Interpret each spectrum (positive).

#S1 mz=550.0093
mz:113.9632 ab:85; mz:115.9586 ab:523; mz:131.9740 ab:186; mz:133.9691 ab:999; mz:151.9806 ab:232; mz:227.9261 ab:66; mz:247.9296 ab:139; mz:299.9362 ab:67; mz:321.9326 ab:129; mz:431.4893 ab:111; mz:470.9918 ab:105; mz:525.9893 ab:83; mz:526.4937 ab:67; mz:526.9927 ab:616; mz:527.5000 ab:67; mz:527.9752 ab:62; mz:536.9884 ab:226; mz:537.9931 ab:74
Likely inorganic or metal-containing ion. Estimated probability 0.80. It comes off at 678 s.

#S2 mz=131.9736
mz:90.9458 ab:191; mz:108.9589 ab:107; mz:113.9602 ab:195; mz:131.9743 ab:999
Likely inorganic or metal-containing ion. Estimated probability 0.80. It comes off at 680 s.

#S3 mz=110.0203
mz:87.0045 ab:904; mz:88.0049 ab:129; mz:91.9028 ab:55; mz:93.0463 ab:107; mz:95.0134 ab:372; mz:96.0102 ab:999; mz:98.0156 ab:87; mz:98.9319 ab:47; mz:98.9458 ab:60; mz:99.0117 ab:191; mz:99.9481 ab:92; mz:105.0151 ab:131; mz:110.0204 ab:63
Reads as magnesium adduct ion (MgC2H4N3O+). A better scan would help confirm this. Estimated probability 0.90. It comes off at 682 s.

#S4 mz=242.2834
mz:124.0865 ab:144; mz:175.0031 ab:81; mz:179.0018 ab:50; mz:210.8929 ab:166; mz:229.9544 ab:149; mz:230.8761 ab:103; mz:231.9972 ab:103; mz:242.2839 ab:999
Tentative composition C16H36N+. It comes off at 685 s.

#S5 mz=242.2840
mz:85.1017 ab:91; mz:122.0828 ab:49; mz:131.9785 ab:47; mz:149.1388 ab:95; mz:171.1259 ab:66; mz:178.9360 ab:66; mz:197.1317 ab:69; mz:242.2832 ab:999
Composition C16H36N+; not identified further. It comes off at 687 s.

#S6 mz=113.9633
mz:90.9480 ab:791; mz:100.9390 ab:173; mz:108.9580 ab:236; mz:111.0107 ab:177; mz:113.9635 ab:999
Likely inorganic or metal-containing ion. Estimated probability 0.80. It comes off at 689 s.

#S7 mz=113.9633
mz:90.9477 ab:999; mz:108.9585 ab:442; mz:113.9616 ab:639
Reads as iron adduct ion (FeC2H4NO+). A better scan would help confirm this. Estimated probability 0.87. It comes off at 689 s.

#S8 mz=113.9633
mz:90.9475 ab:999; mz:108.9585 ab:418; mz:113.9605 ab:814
Reads as iron adduct ion (FeC2H4NO+). A better scan would help confirm this. Estimated probability 0.88. It comes off at 690 s.

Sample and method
Acquired on: maXis
Run type: blank
Data set: AMG 500 09202016
Repository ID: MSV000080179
